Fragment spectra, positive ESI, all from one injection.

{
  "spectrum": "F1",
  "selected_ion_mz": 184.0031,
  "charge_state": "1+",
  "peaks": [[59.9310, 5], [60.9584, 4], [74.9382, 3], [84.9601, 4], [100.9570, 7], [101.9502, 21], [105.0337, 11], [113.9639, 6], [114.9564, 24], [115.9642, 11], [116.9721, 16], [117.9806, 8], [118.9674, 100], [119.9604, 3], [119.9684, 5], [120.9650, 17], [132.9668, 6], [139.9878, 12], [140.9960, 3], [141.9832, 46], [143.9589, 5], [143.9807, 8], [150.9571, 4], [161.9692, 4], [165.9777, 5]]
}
Reads as inorganic or metal-containing ion. Confidence 0.80. Elutes at 48.9 min.

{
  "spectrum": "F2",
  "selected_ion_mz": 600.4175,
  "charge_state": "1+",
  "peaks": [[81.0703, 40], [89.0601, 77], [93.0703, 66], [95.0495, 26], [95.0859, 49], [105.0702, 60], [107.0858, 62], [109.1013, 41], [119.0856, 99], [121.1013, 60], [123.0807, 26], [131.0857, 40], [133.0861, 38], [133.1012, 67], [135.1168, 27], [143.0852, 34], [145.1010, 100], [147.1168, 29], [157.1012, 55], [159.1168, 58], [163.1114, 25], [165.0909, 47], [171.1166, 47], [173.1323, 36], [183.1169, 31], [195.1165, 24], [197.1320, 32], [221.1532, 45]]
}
Low-mass fragments fit 173.1323 C13H17+, 171.1166 C13H15+, 159.1168 C12H15+, 157.1012 C12H13+, 147.1168 C11H15+, 145.1010 C11H13+, 135.1168 C10H15+, 133.1012 C10H13+, 133.0861 C6H13O3+, 131.0857 C10H11+, 123.0807 C8H11O+, 121.1013 C9H13+, 119.0856 C9H11+, 109.1013 C8H13+, 107.0858 C8H11+, 105.0702 C8H9+, 95.0859 C7H11+, 95.0495 C6H7O+, 93.0703 C7H9+, 89.0601 C4H9O2+, 81.0703 C6H9+. Possible markers: 133.0861 (polyethylene glycol unit), 89.0601 (polyethylene glycol unit). No formula scored well. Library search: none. Elutes at 48.9 min.

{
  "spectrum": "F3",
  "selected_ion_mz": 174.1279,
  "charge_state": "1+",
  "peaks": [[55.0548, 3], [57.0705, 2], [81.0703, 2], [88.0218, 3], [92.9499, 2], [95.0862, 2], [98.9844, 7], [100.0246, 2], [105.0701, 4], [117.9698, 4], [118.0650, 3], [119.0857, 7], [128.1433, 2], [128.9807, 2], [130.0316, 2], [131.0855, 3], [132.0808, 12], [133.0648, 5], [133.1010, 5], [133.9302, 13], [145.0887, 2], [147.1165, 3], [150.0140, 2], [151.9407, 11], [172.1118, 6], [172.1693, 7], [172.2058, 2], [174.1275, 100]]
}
Neutral losses: HCN to 147.1165, C3H6 to 132.0808, C4H8 to 118.0650. Low-mass fragments fit 172.1118 C12H14N+, 133.1010 C10H13+, 132.0808 C9H10N+, 131.0855 C10H11+, 119.0857 C9H11+, 118.0650 C8H8N+, 105.0701 C8H9+, 81.0703 C6H9+. No formula scored well. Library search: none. Elutes at 48.9 min.

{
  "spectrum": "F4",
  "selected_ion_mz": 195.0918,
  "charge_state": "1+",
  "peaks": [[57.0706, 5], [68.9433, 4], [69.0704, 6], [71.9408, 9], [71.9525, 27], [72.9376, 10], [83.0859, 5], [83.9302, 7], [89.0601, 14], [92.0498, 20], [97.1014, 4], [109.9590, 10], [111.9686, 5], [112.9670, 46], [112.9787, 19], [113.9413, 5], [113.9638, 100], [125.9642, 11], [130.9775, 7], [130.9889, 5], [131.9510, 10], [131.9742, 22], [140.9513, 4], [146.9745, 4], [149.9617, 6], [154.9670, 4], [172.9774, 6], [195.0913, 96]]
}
Reads as inorganic or metal-containing ion. Confidence 0.80. Elutes at 48.9 min.

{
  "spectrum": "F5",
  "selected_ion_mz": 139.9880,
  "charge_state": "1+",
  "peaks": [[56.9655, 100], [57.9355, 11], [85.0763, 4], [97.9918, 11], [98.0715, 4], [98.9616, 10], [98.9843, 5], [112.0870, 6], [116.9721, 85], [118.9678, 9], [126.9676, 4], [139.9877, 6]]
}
Reads as inorganic or metal-containing ion. Confidence 0.80. Elutes at 48.9 min.

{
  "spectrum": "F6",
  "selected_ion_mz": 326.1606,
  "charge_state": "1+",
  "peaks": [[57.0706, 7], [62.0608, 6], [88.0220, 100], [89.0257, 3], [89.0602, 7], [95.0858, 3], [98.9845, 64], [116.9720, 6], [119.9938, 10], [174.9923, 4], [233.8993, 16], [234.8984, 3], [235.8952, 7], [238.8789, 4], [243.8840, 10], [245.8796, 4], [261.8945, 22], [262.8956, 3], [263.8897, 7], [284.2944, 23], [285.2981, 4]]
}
[M+H]+ of C17H27NOS2; a weak lead is CN(C)C(=S)Sc1cc(C(C)(C)C)c(O)c(C(C)(C)C)c1 or something close to it. Some main peaks are unassigned, so the spectrum may be mixed. Elutes at 48.9 min.

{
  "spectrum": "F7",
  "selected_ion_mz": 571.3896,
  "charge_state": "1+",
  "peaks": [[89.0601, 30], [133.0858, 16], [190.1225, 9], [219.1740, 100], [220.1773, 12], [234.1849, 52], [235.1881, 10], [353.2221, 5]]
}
Low-mass fragments fit 133.0858 C6H13O3+, 89.0601 C4H9O2+. Possible markers: 133.0858 (polyethylene glycol unit), 89.0601 (polyethylene glycol unit). No formula scored well. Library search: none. Elutes at 48.9 min.

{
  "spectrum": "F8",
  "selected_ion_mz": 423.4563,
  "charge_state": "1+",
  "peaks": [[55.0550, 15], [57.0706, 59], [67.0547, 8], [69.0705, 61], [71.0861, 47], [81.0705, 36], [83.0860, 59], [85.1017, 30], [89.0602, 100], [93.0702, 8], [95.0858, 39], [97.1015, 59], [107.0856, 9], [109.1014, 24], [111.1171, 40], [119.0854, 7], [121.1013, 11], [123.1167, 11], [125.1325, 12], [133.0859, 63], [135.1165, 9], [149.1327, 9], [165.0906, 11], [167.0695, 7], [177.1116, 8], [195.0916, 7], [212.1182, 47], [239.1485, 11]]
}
C29H59O+; most likely C29H58O as [M+H]+. No structure assigned. Confidence 0.76. Elutes at 48.9 min.
Peak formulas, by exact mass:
  55.0550: C4H7+
  57.0706: C4H9+
  67.0547: C5H7+
  69.0705: C5H9+
  71.0861: C5H11+
  81.0705: C6H9+
  83.0860: C6H11+
  85.1017: C6H13+
  95.0858: C7H11+
  97.1015: C7H13+
  109.1014: C8H13+
  111.1171: C8H15+
  123.1167: C9H15+
  125.1325: C9H17+

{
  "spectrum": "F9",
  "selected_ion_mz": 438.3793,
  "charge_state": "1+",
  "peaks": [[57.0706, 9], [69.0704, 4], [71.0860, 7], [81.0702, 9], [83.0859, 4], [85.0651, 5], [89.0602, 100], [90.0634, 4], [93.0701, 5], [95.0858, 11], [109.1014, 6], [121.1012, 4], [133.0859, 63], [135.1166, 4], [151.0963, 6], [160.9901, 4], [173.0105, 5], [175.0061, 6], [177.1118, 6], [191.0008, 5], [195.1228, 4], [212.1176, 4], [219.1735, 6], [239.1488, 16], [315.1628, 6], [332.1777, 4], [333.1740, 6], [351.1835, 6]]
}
C23H52NO6+; most likely C23H48O6 as [M+NH4]+. No structure assigned. This scan alone may not settle the call. Confidence 0.80. Elutes at 48.9 min.
Chance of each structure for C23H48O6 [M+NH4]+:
  8% 2-[2-[2-[2-(2-tridecoxyethoxy)ethoxy]ethoxy]ethoxy]ethanol, CCCCCCCCCCCCCOCCOCCOCCOCCOCCO
  6% CCCCCCCCCCCC(C)OCCOCCOCCOCCOCCO (in silico)
  86% something else
Peak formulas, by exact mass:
  57.0706: C4H9+
  71.0860: C5H11+
  81.0702: C6H9+
  83.0859: C6H11+
  85.0651: C5H9O+
  93.0701: C7H9+
  95.0858: C7H11+
  109.1014: C8H13+
  121.1012: C9H13+
  151.0963: C6H15O4+
  195.1228: C8H19O5+
  239.1488: C10H23O6+

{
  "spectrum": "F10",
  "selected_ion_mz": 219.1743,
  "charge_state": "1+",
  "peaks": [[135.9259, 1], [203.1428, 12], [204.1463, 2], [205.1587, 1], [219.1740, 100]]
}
C15H23O+; most likely C15H22O as [M+H]+. No structure assigned. Confidence 0.78. Elutes at 48.9 min.
Chance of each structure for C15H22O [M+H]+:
  10% 3,4,4a,8,8-pentamethyl-6,7-dihydro-5H-naphthalen-2-one, CC1=C(C)C2(C)CCCC(C)(C)C2=CC1=O
  5% 2,2,3,4,5,6,7-heptamethyl-4H-1-benzofuran, CC1=C2OC(C)(C)C(C)=C2C(C)C(C)=C1C
  85% something else
Peak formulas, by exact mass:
  203.1428: C14H19O+ (loss of CH4)
  205.1587: C14H21O+ (loss of CH2)
  219.1740: precursor

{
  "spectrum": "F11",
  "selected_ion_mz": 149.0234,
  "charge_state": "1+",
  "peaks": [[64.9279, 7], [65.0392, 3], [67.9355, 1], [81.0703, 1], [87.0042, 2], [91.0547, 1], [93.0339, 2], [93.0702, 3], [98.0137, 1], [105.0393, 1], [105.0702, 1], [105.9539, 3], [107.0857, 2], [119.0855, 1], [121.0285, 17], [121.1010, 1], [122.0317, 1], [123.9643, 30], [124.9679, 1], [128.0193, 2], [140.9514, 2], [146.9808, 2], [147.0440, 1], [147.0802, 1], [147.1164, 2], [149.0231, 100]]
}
Tentative composition C8H5O3+. Possibly formed in the source. Elutes at 48.9 min.

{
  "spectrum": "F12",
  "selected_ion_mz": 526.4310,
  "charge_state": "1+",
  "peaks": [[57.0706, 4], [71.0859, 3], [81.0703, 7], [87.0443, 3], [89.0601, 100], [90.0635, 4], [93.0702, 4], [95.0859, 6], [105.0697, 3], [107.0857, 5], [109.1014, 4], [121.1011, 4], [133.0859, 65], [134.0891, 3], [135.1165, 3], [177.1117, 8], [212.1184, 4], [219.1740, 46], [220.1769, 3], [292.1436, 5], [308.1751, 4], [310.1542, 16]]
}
Tentative composition C27H60NO8+. This spectrum alone may not be enough to confirm it. Confidence 0.78. Elutes at 48.9 min.
Chance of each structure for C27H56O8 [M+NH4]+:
  13% CCCCCCCCCCCCCOCCOCCOCCOCCOCCOCCOCCO
  10% CC(C)CCCCCCCCCCOCCOCCOCCOCCOCCOCCOCCO
  77% something else
Peak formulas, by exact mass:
  81.0703: C6H9+
  95.0859: C7H11+
  107.0857: C8H11+
  121.1011: C9H13+
  219.1740: C15H23O+

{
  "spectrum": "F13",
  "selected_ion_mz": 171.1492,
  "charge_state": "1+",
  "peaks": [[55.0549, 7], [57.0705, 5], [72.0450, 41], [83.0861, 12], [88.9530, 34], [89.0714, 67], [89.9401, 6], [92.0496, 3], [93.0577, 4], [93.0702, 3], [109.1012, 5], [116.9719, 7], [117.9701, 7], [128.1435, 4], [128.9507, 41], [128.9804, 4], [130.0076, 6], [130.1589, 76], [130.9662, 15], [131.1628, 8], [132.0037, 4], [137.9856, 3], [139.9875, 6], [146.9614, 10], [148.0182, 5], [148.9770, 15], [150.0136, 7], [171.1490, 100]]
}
C9H19N2O+; most likely C9H18N2O as [M+H]+. No structure assigned. Elutes at 48.9 min.

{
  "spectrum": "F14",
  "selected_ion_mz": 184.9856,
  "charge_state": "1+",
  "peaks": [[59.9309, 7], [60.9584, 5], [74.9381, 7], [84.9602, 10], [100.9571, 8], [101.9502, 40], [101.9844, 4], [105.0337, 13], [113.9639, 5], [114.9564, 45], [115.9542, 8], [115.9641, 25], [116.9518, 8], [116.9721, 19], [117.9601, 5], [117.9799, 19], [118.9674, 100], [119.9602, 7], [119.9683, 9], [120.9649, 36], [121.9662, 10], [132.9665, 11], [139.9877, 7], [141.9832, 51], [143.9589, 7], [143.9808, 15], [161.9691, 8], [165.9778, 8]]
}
Reads as inorganic or metal-containing ion. Confidence 0.80. Elutes at 48.9 min.

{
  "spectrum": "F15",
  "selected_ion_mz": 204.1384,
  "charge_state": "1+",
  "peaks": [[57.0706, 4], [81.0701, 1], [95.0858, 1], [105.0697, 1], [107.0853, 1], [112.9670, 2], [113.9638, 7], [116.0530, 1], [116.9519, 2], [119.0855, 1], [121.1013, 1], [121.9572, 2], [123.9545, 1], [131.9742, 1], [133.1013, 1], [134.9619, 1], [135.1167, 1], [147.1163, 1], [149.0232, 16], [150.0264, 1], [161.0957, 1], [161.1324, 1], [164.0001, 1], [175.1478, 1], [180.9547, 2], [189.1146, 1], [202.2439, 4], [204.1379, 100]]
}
Tentative composition C13H18NO+. Elutes at 48.9 min.

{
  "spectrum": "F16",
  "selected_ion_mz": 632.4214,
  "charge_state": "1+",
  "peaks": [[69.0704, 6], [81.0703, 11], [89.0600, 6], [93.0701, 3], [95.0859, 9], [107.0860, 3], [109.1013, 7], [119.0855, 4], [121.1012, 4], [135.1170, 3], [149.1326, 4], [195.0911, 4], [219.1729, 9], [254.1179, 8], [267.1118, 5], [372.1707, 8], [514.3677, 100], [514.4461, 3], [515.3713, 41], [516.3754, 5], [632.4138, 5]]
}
Low-mass fragments fit 109.1013 C8H13+, 95.0859 C7H11+, 89.0600 C4H9O2+, 81.0703 C6H9+. No formula scored well. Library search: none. Elutes at 48.9 min.

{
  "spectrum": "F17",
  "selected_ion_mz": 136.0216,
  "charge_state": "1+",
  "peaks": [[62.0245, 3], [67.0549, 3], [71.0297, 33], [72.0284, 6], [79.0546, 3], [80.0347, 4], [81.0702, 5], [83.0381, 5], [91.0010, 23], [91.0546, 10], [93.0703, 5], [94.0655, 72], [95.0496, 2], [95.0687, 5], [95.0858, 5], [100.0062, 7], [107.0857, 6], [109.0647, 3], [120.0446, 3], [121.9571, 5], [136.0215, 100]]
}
Tentative composition C7H6NS+. This spectrum alone may not be enough to confirm it. Some main peaks are unassigned, so the spectrum may be mixed. Elutes at 49.0 min.

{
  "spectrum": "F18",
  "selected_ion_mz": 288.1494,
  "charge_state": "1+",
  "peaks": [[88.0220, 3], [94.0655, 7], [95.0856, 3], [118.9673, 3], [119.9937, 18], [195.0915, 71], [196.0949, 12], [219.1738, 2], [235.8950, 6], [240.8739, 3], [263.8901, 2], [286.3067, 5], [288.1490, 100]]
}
[M+H]+ of C19H17N3; a weak lead is Triphenylguanidine, c1ccc(N=C(Nc2ccccc2)Nc2ccccc2)cc1 or something close to it. Confidence 0.56. Elutes at 49.0 min.
Chance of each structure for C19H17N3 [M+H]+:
  35% Triphenylguanidine, c1ccc(N=C(Nc2ccccc2)Nc2ccccc2)cc1
  3% C.I. Basic Red 9, N=C1C=CC(=C(c2ccc(N)cc2)c2ccc(N)cc2)C=C1
  62% something else
Peak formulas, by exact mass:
  94.0655: C6H8N+
  195.0915: C13H11N2+ (loss of C6H7N)
  288.1490: precursor

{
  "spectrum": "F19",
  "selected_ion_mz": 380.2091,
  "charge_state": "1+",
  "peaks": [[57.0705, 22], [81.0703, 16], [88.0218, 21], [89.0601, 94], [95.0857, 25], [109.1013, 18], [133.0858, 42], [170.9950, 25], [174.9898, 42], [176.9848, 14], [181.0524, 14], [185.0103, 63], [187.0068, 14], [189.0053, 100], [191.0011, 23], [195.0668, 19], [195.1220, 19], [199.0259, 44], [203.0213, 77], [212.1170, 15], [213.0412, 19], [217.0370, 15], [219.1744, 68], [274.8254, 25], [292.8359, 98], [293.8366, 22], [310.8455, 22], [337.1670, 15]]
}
Low-mass fragments fit 133.0858 C6H13O3+, 109.1013 C8H13+, 95.0857 C7H11+, 89.0601 C4H9O2+, 81.0703 C6H9+. Possible markers: 133.0858 (polyethylene glycol unit), 89.0601 (polyethylene glycol unit). No formula scored well. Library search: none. Elutes at 49.0 min.

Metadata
Organism: Nelumbo nucifera
Instrument: Q Exactive
Study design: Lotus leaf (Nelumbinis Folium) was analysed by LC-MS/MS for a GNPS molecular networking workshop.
Method: Q Exactive
Material: leaf
Title: Workshop molecular network
Repository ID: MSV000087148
